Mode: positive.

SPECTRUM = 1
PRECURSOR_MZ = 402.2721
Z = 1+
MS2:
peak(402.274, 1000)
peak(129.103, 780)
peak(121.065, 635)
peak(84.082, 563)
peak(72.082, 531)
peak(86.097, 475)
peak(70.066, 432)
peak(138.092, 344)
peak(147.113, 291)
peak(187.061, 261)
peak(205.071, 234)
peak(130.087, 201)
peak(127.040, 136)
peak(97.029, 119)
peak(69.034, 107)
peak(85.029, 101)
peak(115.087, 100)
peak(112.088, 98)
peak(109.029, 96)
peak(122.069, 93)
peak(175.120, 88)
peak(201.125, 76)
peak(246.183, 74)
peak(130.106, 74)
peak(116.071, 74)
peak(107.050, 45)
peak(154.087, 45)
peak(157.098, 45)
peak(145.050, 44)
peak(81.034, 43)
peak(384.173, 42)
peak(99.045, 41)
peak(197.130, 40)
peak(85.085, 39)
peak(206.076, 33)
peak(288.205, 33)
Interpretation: Fragments with one fitting formula: 157.098 C7H13N2O2+, 154.087 C8H12NO2+, 147.113 C6H15N2O2+, 138.092 C8H12NO+, 130.087 C6H12NO2+, 129.103 C6H13N2O+, 127.040 C6H7O3+, 121.065 C8H9O+, 116.071 C5H10NO2+, 115.087 C5H11N2O+, 112.088 C5H10N3+, 109.029 C6H5O2+, 107.050 C7H7O+, 99.045 C5H7O2+, 97.029 C5H5O2+, 86.097 C5H12N+, 85.029 C4H5O2+, 84.082 C5H10N+, 81.034 C5H5O+, 72.082 C4H10N+, 70.066 C4H8N+, 69.034 C4H5O+. Formula candidates: C18H36N5O5+ (score 0.30, explains 95%). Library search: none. RT = 84 s

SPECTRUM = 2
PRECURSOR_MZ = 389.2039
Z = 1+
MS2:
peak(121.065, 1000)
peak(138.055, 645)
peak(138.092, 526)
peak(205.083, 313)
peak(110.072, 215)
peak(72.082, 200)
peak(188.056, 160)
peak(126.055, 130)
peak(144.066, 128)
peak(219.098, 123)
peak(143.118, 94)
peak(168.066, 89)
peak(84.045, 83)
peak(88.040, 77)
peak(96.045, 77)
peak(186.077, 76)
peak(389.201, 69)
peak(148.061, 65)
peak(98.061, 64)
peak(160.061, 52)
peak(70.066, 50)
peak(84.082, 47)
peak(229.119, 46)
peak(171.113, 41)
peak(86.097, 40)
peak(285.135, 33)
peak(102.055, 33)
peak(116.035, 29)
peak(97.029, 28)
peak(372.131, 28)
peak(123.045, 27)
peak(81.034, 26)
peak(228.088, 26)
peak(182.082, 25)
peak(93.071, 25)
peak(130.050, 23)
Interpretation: Fragments with one fitting formula: 160.061 C6H10NO4+, 144.066 C6H10NO3+, 143.118 C7H15N2O+, 138.092 C8H12NO+, 138.055 C7H8NO2+, 126.055 C6H8NO2+, 121.065 C8H9O+, 110.072 C5H8N3+, 98.061 C5H8NO+, 96.045 C5H6NO+, 88.040 C3H6NO2+, 84.045 C4H6NO+, 72.082 C4H10N+. No confident formula. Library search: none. RT = 90 s

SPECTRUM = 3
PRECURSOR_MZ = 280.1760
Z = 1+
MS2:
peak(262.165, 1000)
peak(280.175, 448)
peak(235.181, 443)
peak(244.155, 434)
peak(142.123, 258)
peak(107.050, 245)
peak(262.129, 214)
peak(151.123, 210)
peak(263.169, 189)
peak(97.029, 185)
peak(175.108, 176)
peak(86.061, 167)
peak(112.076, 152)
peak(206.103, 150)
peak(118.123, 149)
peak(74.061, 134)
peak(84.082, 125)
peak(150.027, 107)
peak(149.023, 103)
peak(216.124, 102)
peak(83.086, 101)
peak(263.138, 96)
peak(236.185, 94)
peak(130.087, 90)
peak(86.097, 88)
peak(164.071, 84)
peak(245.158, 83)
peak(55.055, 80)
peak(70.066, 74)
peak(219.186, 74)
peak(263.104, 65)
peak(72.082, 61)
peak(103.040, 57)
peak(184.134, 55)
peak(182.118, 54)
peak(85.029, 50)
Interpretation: Likely formula C12H25NO6 ([M+H]+, ion C12H26NO6+). RT = 103 s

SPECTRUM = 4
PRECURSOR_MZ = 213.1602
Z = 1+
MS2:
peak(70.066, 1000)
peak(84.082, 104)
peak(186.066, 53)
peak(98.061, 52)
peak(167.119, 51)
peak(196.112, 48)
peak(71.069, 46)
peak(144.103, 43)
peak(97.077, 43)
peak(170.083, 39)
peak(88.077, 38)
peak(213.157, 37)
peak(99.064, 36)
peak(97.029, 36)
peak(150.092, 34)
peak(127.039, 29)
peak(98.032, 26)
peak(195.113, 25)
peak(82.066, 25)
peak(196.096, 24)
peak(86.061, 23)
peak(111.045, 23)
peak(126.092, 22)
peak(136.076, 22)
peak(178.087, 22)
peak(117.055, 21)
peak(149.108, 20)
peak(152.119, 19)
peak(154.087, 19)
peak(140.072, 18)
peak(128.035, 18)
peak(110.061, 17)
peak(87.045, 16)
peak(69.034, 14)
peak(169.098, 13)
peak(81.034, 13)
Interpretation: Likely formula C11H20N2O2 ([M+H]+, ion C11H21N2O2+). Confidence 0.84. RT = 74 s.
Annotated peaks: 70.066 C4H8N+ | 84.082 C5H10N+ | 97.077 C5H9N2+ | 98.061 C5H8NO+ | 144.103 C7H14NO2+ | 167.119 C9H15N2O+

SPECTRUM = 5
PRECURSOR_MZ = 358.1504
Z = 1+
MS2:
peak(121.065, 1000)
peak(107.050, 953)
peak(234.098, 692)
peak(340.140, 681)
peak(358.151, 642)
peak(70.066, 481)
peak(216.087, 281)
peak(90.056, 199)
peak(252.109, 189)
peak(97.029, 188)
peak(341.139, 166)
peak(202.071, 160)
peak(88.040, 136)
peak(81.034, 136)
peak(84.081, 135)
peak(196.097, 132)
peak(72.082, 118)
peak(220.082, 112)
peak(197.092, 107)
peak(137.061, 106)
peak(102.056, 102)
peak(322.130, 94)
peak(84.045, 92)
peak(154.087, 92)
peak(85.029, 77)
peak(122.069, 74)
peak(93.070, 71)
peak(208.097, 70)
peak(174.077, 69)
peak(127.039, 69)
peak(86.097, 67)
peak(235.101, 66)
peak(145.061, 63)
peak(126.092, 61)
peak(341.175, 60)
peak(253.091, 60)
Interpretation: Likely formula C16H23NO8 ([M+H]+, ion C16H24NO8+). Confidence 0.83. RT = 90 s.
Annotated peaks: 70.066 C4H8N+ | 72.082 C4H10N+ | 81.034 C5H5O+ | 84.045 C4H6NO+ | 84.081 C5H10N+ | 85.029 C4H5O2+ | 86.097 C5H12N+ | 88.040 C3H6NO2+ | 90.056 C3H8NO2+ | 93.070 C7H9+ | 97.029 C5H5O2+ | 102.056 C4H8NO2+ | 107.050 C7H7O+ | 121.065 C8H9O+ | 126.092 C7H12NO+ | 127.039 C6H7O3+ | 137.061 C8H9O2+ | 154.087 C8H12NO2+ | 174.077 C7H12NO4+ | 196.097 C10H14NO3+ | 202.071 C8H12NO5+ | 208.097 C11H14NO3+ | 216.087 C9H14NO5+ | 234.098 C9H16NO6+ | 252.109 C9H18NO7+ | 322.130 C16H20NO6+ | 358.151 precursor

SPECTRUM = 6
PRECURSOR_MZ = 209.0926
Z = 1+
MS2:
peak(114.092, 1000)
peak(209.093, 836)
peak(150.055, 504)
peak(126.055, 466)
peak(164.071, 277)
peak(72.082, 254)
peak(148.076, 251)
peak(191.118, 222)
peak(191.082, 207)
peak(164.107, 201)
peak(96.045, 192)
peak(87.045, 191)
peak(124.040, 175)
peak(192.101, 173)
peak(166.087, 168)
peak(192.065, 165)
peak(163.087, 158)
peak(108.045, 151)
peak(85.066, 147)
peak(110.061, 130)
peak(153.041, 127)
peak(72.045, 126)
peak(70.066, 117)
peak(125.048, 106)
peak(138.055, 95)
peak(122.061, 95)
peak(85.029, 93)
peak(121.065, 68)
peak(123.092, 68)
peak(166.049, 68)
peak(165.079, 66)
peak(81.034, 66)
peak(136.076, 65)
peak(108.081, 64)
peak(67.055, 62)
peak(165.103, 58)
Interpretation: Ion formula C10H13N2O3+; adduct and structure open. Confidence 0.99. RT = 72 s.
Annotated peaks: 67.055 C5H7+ | 70.066 C4H8N+ | 72.045 C3H6NO+ | 72.082 C4H10N+ | 81.034 C5H5O+ | 85.029 C4H5O2+ | 85.066 C5H9O+ | 87.045 C4H7O2+ | 96.045 C5H6NO+ | 108.045 C6H6NO+ | 108.081 C7H10N+ | 110.061 C6H8NO+ | 121.065 C8H9O+ | 122.061 C7H8NO+ | 123.092 C7H11N2+ | 124.040 C6H6NO2+ | 125.048 C6H7NO2+• | 126.055 C6H8NO2+ | 136.076 C8H10NO+ | 138.055 C7H8NO2+ | 148.076 C9H10NO+ | 150.055 C8H8NO2+ | 163.087 C9H11N2O+ | 164.071 C9H10NO2+ | 165.103 C9H13N2O+ | 166.087 C9H12NO2+ | 191.082 C10H11N2O2+ | 209.093 precursor

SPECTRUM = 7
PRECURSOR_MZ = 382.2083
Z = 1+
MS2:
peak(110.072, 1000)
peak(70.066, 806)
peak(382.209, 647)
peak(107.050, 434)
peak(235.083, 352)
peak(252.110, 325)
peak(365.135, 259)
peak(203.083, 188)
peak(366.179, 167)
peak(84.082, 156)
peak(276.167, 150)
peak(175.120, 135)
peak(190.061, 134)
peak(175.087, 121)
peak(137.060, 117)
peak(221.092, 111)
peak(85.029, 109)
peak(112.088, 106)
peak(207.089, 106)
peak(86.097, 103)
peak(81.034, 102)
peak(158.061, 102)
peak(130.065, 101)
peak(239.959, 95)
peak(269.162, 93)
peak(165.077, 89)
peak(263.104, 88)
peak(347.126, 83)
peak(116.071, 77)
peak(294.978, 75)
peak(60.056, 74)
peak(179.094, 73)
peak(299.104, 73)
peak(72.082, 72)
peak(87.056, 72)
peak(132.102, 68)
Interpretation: Fragments with one fitting formula: 158.061 C10H8NO+, 137.060 C8H9O2+, 132.102 C6H14NO2+, 130.065 C9H8N+, 116.071 C5H10NO2+, 112.088 C5H10N3+, 110.072 C5H8N3+, 107.050 C7H7O+, 87.056 C3H7N2O+, 86.097 C5H12N+, 85.029 C4H5O2+, 84.082 C5H10N+, 81.034 C5H5O+, 72.082 C4H10N+, 70.066 C4H8N+. No confident formula. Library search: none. RT = 93 s

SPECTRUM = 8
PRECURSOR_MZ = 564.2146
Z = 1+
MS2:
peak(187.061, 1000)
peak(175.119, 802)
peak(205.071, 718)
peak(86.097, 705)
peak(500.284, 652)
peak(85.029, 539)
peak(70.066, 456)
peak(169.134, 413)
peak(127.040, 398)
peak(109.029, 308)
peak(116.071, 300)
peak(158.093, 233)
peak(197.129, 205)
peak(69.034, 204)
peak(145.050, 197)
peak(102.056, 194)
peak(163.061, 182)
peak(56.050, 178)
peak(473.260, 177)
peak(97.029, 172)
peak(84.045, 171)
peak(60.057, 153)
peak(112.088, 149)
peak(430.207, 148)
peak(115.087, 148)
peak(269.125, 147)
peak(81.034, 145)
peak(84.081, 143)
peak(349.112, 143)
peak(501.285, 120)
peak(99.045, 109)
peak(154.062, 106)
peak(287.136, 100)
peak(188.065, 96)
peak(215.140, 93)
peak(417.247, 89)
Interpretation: Tentative composition C20H38NO17+. Confidence 0.89. RT = 93 s.
Annotated peaks: 69.034 C4H5O+ | 81.034 C5H5O+ | 85.029 C4H5O2+ | 97.029 C5H5O2+ | 99.045 C5H7O2+ | 109.029 C6H5O2+ | 127.040 C6H7O3+ | 145.050 C6H9O4+ | 163.061 C6H11O5+ | 187.061 C8H11O5+ | 205.071 C8H13O6+ | 269.125 C10H21O8+ | 287.136 C10H23O9+

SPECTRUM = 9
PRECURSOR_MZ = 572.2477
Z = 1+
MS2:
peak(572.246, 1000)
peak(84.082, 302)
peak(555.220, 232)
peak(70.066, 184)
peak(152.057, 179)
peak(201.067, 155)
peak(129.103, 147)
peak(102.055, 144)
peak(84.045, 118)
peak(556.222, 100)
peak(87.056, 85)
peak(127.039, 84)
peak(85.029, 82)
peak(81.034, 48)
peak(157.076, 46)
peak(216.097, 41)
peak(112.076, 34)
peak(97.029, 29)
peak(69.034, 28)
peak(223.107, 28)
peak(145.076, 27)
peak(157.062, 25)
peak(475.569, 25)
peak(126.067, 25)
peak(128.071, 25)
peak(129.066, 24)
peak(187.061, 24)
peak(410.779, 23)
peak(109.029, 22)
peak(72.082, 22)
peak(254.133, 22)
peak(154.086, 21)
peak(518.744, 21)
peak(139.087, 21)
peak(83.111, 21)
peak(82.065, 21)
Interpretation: Fragments with one fitting formula: 157.062 C6H9N2O3+, 139.087 C7H11N2O+, 129.103 C6H13N2O+, 129.066 C5H9N2O2+, 128.071 C6H10NO2+, 127.039 C6H7O3+, 126.067 C5H8N3O+, 112.076 C6H10NO+, 109.029 C6H5O2+, 102.055 C4H8NO2+, 97.029 C5H5O2+, 87.056 C3H7N2O+, 85.029 C4H5O2+, 84.082 C5H10N+, 84.045 C4H6NO+, 82.065 C5H8N+, 81.034 C5H5O+, 72.082 C4H10N+, 70.066 C4H8N+. No confident formula. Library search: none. RT = 96 s

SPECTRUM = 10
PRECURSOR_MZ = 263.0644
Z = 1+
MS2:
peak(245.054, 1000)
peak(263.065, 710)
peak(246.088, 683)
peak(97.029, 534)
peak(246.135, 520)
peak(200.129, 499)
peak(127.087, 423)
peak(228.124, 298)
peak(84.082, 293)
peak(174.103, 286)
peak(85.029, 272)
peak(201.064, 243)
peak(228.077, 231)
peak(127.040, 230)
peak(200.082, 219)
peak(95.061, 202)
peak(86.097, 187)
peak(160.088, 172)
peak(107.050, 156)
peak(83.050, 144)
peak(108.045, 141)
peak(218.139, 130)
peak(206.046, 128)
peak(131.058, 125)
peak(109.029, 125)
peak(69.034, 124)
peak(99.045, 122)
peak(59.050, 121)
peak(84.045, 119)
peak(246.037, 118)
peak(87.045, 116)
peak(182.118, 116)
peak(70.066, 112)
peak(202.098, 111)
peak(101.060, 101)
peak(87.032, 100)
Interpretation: Tentative composition C10H12N2NaO5+. This ion alone may not settle the call. Confidence 0.75. RT = 98 s.
Annotated peaks: 59.050 C3H7O+ | 69.034 C4H5O+ | 70.066 C4H8N+ | 83.050 C5H7O+ | 84.045 C4H6NO+ | 84.082 C5H10N+ | 85.029 C4H5O2+ | 87.045 C4H7O2+ | 95.061 C5H7N2+ | 97.029 C5H5O2+ | 99.045 C5H7O2+ | 101.060 C5H9O2+ | 107.050 C7H7O+ | 108.045 C6H6NO+ | 109.029 C6H5O2+ | 127.040 C6H7O3+ | 127.087 C6H11N2O+ | 131.058 C6H8N2Na+ | 201.064 C9H10N2NaO2+ | 206.046 C10H8NO4+ | 245.054 C10H10N2NaO4+ | 263.065 precursor

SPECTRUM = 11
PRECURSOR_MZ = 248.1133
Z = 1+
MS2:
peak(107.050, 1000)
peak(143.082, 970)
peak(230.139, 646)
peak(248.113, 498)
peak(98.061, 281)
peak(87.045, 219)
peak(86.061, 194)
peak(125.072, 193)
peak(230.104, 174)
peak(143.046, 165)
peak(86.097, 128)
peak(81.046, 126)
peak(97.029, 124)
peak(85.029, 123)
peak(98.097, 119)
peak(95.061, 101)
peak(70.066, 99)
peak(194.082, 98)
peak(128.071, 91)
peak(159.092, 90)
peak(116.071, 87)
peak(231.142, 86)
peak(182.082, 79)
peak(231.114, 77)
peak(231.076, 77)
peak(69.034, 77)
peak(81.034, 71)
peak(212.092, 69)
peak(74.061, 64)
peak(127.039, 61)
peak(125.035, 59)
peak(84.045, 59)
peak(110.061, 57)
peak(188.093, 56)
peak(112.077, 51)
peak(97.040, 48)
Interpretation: Tentative composition C10H18NO6+. Confidence 0.87. RT = 90 s.
Annotated peaks: 69.034 C4H5O+ | 70.066 C4H8N+ | 74.061 C3H8NO+ | 81.034 C5H5O+ | 84.045 C4H6NO+ | 85.029 C4H5O2+ | 86.061 C4H8NO+ | 86.097 C5H12N+ | 87.045 C4H7O2+ | 97.029 C5H5O2+ | 98.061 C5H8NO+ | 98.097 C6H12N+ | 107.050 C7H7O+ | 110.061 C6H8NO+ | 112.077 C6H10NO+ | 116.071 C5H10NO2+ | 127.039 C6H7O3+ | 128.071 C6H10NO2+ | 182.082 C9H12NO3+ | 188.093 C8H14NO4+ | 194.082 C10H12NO3+ | 230.104 C10H16NO5+ | 248.113 precursor

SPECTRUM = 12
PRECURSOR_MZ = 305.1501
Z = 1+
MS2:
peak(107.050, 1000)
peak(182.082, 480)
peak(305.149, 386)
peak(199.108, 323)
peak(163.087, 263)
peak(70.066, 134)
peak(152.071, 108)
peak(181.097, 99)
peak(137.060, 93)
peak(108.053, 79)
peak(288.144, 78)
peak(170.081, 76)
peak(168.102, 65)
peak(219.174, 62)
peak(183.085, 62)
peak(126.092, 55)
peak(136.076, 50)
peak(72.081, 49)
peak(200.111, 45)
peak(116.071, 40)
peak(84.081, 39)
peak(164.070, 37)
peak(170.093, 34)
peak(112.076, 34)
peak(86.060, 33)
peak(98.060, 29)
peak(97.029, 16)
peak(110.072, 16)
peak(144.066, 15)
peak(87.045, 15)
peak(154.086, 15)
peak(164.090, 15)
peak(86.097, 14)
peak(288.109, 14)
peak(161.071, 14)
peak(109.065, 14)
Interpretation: Tentative composition C16H21N2O4+. Confidence 0.60. RT = 77 s.
Annotated peaks: 70.066 C4H8N+ | 72.081 C4H10N+ | 107.050 C7H7O+ | 126.092 C7H12NO+ | 136.076 C8H10NO+ | 137.060 C8H9O2+ | 152.071 C8H10NO2+ | 163.087 C9H11N2O+ | 168.102 C9H14NO2+ | 181.097 C9H13N2O2+ | 182.082 C9H12NO3+ | 199.108 C9H15N2O3+ | 305.149 precursor

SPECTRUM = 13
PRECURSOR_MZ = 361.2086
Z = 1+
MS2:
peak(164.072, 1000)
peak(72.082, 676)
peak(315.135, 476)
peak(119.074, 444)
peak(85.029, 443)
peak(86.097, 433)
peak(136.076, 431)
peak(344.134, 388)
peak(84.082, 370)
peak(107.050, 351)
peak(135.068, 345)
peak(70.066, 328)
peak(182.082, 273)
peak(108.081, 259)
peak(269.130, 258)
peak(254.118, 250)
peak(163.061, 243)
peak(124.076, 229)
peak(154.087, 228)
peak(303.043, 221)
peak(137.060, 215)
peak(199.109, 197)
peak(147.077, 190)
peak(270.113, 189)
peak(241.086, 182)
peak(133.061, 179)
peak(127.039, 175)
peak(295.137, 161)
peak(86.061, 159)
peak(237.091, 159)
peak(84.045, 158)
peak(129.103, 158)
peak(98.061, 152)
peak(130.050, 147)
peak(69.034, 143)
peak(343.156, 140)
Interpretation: Fragments with one fitting formula: 154.087 C8H12NO2+, 136.076 C8H10NO+, 129.103 C6H13N2O+, 127.039 C6H7O3+, 108.081 C7H10N+, 107.050 C7H7O+, 98.061 C5H8NO+, 86.097 C5H12N+, 86.061 C4H8NO+, 85.029 C4H5O2+, 84.082 C5H10N+, 84.045 C4H6NO+, 72.082 C4H10N+, 70.066 C4H8N+, 69.034 C4H5O+. No confident formula. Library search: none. RT = 94 s

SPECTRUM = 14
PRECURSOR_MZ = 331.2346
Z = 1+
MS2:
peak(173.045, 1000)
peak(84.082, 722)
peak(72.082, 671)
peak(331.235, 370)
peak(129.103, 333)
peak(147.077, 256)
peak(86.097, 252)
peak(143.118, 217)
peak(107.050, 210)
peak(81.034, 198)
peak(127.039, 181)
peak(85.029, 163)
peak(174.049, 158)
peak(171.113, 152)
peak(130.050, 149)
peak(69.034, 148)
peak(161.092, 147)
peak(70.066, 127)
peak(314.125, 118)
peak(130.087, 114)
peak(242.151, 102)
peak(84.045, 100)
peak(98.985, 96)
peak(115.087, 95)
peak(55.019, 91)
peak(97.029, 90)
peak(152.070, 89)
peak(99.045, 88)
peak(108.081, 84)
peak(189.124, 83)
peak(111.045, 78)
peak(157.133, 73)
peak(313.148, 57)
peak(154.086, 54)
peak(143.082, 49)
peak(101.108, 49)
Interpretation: Likely formula C15H30N4O4 ([M+H]+, ion C15H31N4O4+). Confidence 0.78. RT = 101 s.
Possible structures for C15H30N4O4 [M+H]+ (probability): Lys-Ala-Ile, CCC(C)C(NC(=O)C(C)NC(=O)C(N)CCCCN)C(=O)O 0.20 | something else 0.80
Annotated peaks: 55.019 C3H3O+ | 69.034 C4H5O+ | 70.066 C4H8N+ | 72.082 C4H10N+ | 81.034 C5H5O+ | 84.045 C4H6NO+ | 84.082 C5H10N+ | 85.029 C4H5O2+ | 86.097 C5H12N+ | 97.029 C5H5O2+ | 99.045 C5H7O2+ | 101.108 C5H13N2+ | 107.050 C7H7O+ | 108.081 C7H10N+ | 111.045 C6H7O2+ | 115.087 C5H11N2O+ | 127.039 C6H7O3+ | 129.103 C6H13N2O+ | 130.050 C5H8NO3+ | 130.087 C6H12NO2+ | 143.082 C6H11N2O2+ | 143.118 C7H15N2O+ | 147.077 C5H11N2O3+ | 154.086 C8H12NO2+ | 161.092 C6H13N2O3+ | 171.113 C8H15N2O2+ | 173.045 C5H7N3O4+• | 189.124 C8H17N2O3+ | 242.151 C11H20N3O3+ | 331.235 precursor

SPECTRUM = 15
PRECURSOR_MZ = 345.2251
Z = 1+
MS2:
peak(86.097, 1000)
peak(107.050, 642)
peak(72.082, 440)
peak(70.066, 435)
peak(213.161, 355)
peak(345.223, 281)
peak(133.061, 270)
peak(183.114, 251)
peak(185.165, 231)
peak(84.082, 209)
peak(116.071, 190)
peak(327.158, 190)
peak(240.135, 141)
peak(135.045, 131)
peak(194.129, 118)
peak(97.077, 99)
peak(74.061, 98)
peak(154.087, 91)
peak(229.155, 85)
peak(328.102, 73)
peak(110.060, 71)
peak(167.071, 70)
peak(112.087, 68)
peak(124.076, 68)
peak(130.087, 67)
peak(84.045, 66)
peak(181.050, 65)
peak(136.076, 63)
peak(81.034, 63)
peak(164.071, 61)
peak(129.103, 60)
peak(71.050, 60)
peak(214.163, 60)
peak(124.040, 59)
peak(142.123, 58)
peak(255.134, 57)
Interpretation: Tentative composition C14H29N6O4+. This spectrum alone may not be enough to confirm it. Confidence 0.56. RT = 93 s.
Possible structures for C14H28N6O4 [M+H]+ (probability): Arg-Val-Ala, CC(NC(=O)C(NC(=O)C(N)CCCN=C(N)N)C(C)C)C(=O)O 0.27 | something else 0.73
Annotated peaks: 70.066 C4H8N+ | 71.050 C4H7O+ | 72.082 C4H10N+ | 74.061 C3H8NO+ | 81.034 C5H5O+ | 84.045 C4H6NO+ | 84.082 C5H10N+ | 86.097 C5H12N+ | 97.077 C5H9N2+ | 107.050 C7H7O+ | 110.060 C6H8NO+ | 112.087 C5H10N3+ | 116.071 C5H10NO2+ | 124.040 C6H6NO2+ | 124.076 C7H10NO+ | 129.103 C6H13N2O+ | 130.087 C6H12NO2+ | 133.061 C4H9N2O3+ | 135.045 C8H7O2+ | 136.076 C8H10NO+ | 142.123 C8H16NO+ | 154.087 C8H12NO2+ | 164.071 C9H10NO2+ | 167.071 C9H11O3+ | 181.050 C9H9O4+ | 183.114 C9H15N2O2+ | 185.165 C10H21N2O+ | 194.129 C10H16N3O+ | 213.161 C11H21N2O2+ | 229.155 C11H21N2O3+ | 240.135 C11H18N3O3+ | 345.223 precursor

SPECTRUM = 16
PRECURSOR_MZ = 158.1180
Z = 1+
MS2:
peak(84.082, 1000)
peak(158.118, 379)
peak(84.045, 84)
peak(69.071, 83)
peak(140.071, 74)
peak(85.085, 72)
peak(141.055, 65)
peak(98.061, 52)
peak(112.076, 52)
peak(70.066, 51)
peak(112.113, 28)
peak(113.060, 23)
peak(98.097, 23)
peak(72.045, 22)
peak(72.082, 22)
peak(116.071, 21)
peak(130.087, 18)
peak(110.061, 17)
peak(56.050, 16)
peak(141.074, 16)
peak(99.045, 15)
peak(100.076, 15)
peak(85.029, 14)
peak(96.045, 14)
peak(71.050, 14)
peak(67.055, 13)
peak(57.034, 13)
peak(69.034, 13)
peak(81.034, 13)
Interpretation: Likely formula C8H15NO2 ([M+H]+, ion C8H16NO2+). Confidence 0.74. RT = 100 s.
Annotated peaks: 69.071 C5H9+ | 70.066 C4H8N+ | 84.045 C4H6NO+ | 84.082 C5H10N+ | 98.061 C5H8NO+ | 112.076 C6H10NO+ | 158.118 precursor

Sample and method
Sample origin: Cyrtopodium glutiniferum
Instrument: Q Exactive Plus
Preparation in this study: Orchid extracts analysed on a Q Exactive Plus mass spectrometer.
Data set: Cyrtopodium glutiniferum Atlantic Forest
